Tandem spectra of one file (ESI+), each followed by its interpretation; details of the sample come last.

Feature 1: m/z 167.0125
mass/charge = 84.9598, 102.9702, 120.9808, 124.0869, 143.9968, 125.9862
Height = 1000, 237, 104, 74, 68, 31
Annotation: Likely inorganic or metal-containing ion. Retention 237 s.

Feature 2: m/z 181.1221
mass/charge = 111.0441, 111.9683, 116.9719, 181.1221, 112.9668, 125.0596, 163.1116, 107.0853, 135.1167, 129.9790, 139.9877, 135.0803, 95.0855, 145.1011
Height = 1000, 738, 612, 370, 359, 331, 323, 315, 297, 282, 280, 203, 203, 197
ion = C6H7O2+, -, -, C11H17O2+ precursor, -, C7H9O2+, C11H15O+, C8H11+, C10H15+, -, -, C9H11O+, C7H11+, C11H13+
Annotation: Likely formula C11H16O2 ([M+H]+, ion C11H17O2+). Retention 239 s.

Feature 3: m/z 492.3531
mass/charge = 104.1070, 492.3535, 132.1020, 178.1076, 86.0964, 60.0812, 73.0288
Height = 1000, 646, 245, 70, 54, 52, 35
ion = C5H14NO+, C25H50NO8+ precursor, C6H14NO2+, C7H16NO4+, C5H12N+, C3H10N+, -
Annotation: Ion formula probably C25H50NO8+. Retention 229 s.

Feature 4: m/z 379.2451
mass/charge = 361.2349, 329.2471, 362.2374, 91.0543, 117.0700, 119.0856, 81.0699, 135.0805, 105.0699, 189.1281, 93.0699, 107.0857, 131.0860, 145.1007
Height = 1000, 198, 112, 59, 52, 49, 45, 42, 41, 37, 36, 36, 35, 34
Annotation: Mass differences fit H2O to 361.2349. Fragments with one fitting formula: 117.0700 C9H9+, 91.0543 C7H7+. Candidate ion formulas, none certain: C20H36NaO5+ (score 0.30, explains 85%). Retention 238 s.

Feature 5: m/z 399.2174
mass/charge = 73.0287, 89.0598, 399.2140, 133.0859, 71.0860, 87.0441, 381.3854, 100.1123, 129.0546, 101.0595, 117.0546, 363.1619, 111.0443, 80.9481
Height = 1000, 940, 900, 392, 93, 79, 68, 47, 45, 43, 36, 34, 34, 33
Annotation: Fragments with one fitting formula: 133.0859 C6H13O3+, 89.0598 C4H9O2+, 87.0441 C4H7O2+, 73.0287 C3H5O2+, 71.0860 C5H11+. Candidate ion formulas, none certain: C24H31O5+ (score 0.14, explains 75%). Retention 225 s.

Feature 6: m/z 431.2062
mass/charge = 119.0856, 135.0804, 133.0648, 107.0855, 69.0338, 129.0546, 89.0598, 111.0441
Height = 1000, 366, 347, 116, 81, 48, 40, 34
ion = C9H11+, C9H11O+, C9H9O+, C8H11+, C4H5O+, C6H9O3+, -, -
Annotation: Ion formula probably C24H31O7+. Retention 229 s.

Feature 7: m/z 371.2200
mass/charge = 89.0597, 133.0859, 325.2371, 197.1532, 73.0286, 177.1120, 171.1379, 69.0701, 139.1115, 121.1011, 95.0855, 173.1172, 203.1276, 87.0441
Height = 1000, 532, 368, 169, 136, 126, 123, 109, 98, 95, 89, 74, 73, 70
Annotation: Fragments with one fitting formula: 173.1172 C9H17O3+, 171.1379 C10H19O2+, 139.1115 C9H15O+, 133.0859 C6H13O3+, 121.1011 C9H13+, 95.0855 C7H11+, 89.0597 C4H9O2+, 87.0441 C4H7O2+, 73.0286 C3H5O2+, 69.0701 C5H9+. Retention 234 s.

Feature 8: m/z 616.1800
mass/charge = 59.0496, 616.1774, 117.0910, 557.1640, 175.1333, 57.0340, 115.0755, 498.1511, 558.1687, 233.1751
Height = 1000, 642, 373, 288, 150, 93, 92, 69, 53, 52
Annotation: Fragments with one fitting formula: 117.0910 C6H13O2+, 115.0755 C6H11O2+, 59.0496 C3H7O+, 57.0340 C3H5O+. Retention 223 s.

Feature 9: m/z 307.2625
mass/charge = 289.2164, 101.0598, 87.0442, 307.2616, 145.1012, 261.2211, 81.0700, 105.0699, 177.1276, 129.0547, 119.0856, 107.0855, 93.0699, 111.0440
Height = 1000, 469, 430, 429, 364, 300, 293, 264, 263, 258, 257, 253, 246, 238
ion = -, C5H9O2+, C4H7O2+, C20H35O2+ precursor, C11H13+, C18H29O+, C6H9+, C8H9+, C12H17O+, -, C9H11+, C8H11+, C7H9+, C6H7O2+
Annotation: Likely formula C20H34O2 ([M+H]+, ion C20H35O2+). Retention 230 s.
Chance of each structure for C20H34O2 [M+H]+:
- 2,16-Kauranediol, CC1(C)CC(O)CC2(C)C1CCC13CC(CCC12)C(C)(O)C3, p=0.07
- CC1(O)CC23CCC4C(C)(CO)CCCC4(C)C2CCC1C3, p=0.04
- Plaunotol, CC(C)=CCCC(C)=CCCC(=CCCC(C)=CCO)CO, p=0.03
- other, p=0.86

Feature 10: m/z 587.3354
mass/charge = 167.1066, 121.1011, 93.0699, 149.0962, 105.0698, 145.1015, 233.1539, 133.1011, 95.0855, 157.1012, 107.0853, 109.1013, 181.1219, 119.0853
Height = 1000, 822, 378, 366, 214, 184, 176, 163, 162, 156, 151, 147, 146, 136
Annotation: Candidate ion formulas, none certain: C37H47O6+ (score 0.78, explains 97%). If right, neutral C37H46O6, [M+H]+. Assuming C37H47O6+: fragment formulas: 233.1539 C15H21O2+, 181.1219 C11H17O2+, 167.1066 C10H15O2+, 157.1012 C12H13+, 149.0962 C10H13O+, 145.1015 C11H13+, 133.1011 C10H13+, 121.1011 C9H13+, 119.0853 C9H11+, 109.1013 C8H13+, 107.0853 C8H11+, 105.0698 C8H9+, 95.0855 C7H11+, 93.0699 C7H9+. Retention 236 s.

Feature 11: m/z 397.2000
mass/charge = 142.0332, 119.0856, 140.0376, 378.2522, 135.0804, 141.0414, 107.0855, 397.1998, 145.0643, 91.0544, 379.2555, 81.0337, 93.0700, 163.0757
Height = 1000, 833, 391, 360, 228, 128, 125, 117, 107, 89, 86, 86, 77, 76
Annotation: Ion formula probably C24H29O5+. Much of the strong signal is not assigned to this ion. Retention 231 s.

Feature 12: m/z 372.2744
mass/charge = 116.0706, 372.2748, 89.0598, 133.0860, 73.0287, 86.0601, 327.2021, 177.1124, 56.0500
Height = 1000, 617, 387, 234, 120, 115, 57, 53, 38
ion = C5H10NO2+, C20H38NO5+ precursor, -, -, C3H5O2+, C4H8NO+, -, -, -
Annotation: Ion formula probably C20H38NO5+. Retention 227 s.

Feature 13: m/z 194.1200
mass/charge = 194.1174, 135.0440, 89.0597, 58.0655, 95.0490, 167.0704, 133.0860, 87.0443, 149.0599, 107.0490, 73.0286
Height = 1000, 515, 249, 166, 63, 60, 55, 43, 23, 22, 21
ion = C11H16NO2+ precursor, C8H7O2+, -, C3H8N+, C6H7O+, -, -, C4H7O2+, C9H9O2+, C7H7O+, C3H5O2+
Annotation: Likely formula C11H15NO2 ([M+H]+, ion C11H16NO2+). Retention 239 s.
Chance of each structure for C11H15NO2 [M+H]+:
- Butyl 4-aminobenzoate, CCCCOC(=O)c1ccc(N)cc1, p=0.20
- pentyl pyridine-4-carboxylate, CCCCCOC(=O)c1ccncc1, p=0.04
- other, p=0.76

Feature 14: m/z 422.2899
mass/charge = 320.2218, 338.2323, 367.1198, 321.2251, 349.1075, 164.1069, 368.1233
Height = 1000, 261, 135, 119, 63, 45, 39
ion = C19H30NO3+, C19H32NO4+, -, -, -, C10H14NO+, -
Annotation: Ion formula probably C24H40NO5+. Retention 241 s.

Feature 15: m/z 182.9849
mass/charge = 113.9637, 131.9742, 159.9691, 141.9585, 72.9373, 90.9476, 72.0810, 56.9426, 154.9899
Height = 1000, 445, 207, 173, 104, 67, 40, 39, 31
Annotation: Likely inorganic or metal-containing ion. Retention 236 s.

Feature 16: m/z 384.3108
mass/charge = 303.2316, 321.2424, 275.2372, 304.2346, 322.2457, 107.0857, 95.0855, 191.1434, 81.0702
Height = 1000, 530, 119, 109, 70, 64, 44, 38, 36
ion = C20H31O2+, C20H33O3+, C19H31O+, -, -, C8H11+, C7H11+, -, -
Annotation: Ion formula probably C22H42NO4+. Retention 222 s.

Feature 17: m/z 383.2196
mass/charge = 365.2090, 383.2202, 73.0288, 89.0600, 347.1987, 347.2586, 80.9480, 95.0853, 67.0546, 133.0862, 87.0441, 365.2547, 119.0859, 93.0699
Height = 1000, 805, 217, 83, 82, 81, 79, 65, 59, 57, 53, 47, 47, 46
ion = C22H30NaO3+, C22H32NaO4+ precursor, C3H5O2+, -, -, -, -, C7H11+, C5H7+, -, C4H7O2+, -, C9H11+, C7H9+
Annotation: Tentatively Iloprost, CC#CCC(C)C(O)C=CC1C(O)CC2CC(=CCCCC(=O)O)CC21 (C22H32O4, [M+Na]+). Retention 226 s.
Chance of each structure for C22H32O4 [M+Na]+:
- Iloprost, CC#CCC(C)C(O)C=CC1C(O)CC2CC(=CCCCC(=O)O)CC21, p=0.62
- O=C(O)CCCC=C1CC2CC(O)C(C#CC(O)C3CCCCC3)C2C1, p=0.11
- CC#CCC(C)CC=C(O)C1C(O)CC2C=C(CCCCC(=O)O)CC21, p=0.04
- O=C(O)CCCC=C1CC2C1CCC(O)C2C#CCC1(O)CCCCC1, p=0.04
- other, p=0.19

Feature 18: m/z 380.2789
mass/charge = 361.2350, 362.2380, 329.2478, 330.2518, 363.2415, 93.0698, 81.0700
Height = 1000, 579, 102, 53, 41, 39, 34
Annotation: Ion formula probably C22H38NO4+. Much of the strong signal is not assigned to this ion. Retention 237 s.

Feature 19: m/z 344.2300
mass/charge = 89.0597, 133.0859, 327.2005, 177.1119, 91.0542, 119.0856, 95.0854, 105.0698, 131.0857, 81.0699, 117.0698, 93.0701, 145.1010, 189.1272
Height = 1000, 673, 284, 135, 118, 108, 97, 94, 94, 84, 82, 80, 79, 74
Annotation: Ion formula probably C22H31O3+. The selected precursor is its M+1 isotope peak. Retention 238 s.

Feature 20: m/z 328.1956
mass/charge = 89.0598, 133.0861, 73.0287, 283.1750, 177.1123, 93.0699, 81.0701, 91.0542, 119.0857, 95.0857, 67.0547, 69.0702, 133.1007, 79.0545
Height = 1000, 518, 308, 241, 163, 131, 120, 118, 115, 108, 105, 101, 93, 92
ion = C4H9O2+, C6H13O3+, C3H5O2+, C12H27O7+, C8H17O4+, C7H9+, C6H9+, C7H7+, C9H11+, C7H11+, C5H7+, C5H9+, C10H13+, C6H7+
Annotation: Tentatively O=COCCOCCOCCOCCOCCOCCO (C13H26O8, [M+NH4]+). A better scan would help confirm this. Retention 228 s.
Chance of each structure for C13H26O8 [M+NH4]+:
- O=COCCOCCOCCOCCOCCOCCO, p=0.69
- other, p=0.31

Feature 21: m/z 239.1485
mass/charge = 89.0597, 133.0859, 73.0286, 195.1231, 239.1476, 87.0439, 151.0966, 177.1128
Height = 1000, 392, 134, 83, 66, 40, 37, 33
ion = C4H9O2+ (piece *CCOCCO), C6H13O3+ (piece *CCOCCOCCO), C3H5O2+, C8H19O5+, C10H23O6+ precursor, -, -, -
Annotation: [M+H]+ of C10H22O6, probably pentaethylene glycol, OCCOCCOCCOCCOCCO. Retention 235 s.
Chance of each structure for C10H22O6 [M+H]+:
- pentaethylene glycol, OCCOCCOCCOCCOCCO, p=0.88
- other, p=0.12

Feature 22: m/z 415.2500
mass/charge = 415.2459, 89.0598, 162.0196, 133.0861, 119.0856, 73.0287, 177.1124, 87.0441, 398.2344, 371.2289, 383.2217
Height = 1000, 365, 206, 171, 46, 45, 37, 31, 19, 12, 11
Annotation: Fragments with one fitting formula: 133.0861 C6H13O3+, 119.0856 C9H11+, 89.0598 C4H9O2+, 87.0441 C4H7O2+, 73.0287 C3H5O2+. Retention 225 s.

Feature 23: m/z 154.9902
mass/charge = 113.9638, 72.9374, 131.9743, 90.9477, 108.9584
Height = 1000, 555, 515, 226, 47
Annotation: Likely inorganic or metal-containing ion. Retention 227 s.

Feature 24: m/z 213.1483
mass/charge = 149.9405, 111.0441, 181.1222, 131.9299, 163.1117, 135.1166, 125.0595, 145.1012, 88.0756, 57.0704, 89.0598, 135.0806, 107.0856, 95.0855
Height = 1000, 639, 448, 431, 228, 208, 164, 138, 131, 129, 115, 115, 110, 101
ion = -, C6H7O2+, C11H17O2+, -, C11H15O+, C10H15+, C7H9O2+, C11H13+, -, C4H9+, -, C9H11O+, C8H11+, C7H11+
Annotation: Likely formula C12H20O3 ([M+H]+, ion C12H21O3+). Retention 240 s.
Chance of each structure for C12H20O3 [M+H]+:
- 3-hexylidene-4-methoxy-5-methyloxolan-2-one, CCCCCC=C1C(=O)OC(C)C1OC, p=0.06
- 3-hexan-2-yl-4-(methoxymethyl)-2H-furan-5-one, CCCCC(C)C1=C(COC)C(=O)OC1, p=0.04
- 5-methoxy-3,4-dimethyl-5-pentylfuran-2-one, CCCCCC1(OC)OC(=O)C(C)=C1C, p=0.04
- other, p=0.86

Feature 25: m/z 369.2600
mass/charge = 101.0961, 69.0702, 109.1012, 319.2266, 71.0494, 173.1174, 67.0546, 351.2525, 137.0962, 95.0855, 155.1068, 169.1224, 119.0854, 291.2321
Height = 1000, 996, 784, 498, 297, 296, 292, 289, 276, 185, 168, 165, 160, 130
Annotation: Fragments with one fitting formula: 173.1174 C9H17O3+, 169.1224 C10H17O2+, 155.1068 C9H15O2+, 137.0962 C9H13O+, 119.0854 C9H11+, 109.1012 C8H13+, 101.0961 C6H13O+, 95.0855 C7H11+, 71.0494 C4H7O+, 69.0702 C5H9+, 67.0546 C5H7+. Candidate ion formulas, none certain: C19H38NaO5+ (score 0.11, explains 82%). Retention 230 s.

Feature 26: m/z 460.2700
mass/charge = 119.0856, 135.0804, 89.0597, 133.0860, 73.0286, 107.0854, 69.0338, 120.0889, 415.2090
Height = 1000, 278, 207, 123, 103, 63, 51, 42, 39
ion = C9H11+, C9H11O+, -, -, C3H5O2+, C8H11+, C4H5O+, -, -
Annotation: Ion formula probably C26H38NO6+. A better scan would help confirm this. Retention 240 s.

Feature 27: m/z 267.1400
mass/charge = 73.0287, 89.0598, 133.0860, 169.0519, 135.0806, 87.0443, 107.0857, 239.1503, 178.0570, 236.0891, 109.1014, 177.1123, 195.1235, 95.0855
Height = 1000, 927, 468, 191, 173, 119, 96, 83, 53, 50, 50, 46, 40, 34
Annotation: Fragments with one fitting formula: 135.0806 C9H11O+, 107.0857 C8H11+, 89.0598 C4H9O2+, 87.0443 C4H7O2+, 73.0287 C3H5O2+. Retention 230 s.

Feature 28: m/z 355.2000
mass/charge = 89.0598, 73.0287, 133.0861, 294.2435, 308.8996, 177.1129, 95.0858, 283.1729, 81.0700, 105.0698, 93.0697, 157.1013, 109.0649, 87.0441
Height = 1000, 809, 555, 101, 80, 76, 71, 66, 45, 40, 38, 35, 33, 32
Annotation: Fragments with one fitting formula: 133.0861 C6H13O3+, 95.0858 C7H11+, 89.0598 C4H9O2+, 73.0287 C3H5O2+. Retention 224 s.

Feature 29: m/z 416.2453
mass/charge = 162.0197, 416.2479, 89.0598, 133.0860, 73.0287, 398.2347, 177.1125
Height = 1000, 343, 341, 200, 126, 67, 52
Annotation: Fragments with one fitting formula: 133.0860 C6H13O3+, 89.0598 C4H9O2+, 73.0287 C3H5O2+. Retention 224 s.

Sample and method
Source given for the study: environmental samples
Acquired on: Q Exactive
Preparation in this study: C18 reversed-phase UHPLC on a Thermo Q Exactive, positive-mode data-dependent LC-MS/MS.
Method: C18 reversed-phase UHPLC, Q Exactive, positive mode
Title: EMP 500 Metabolomics
MassIVE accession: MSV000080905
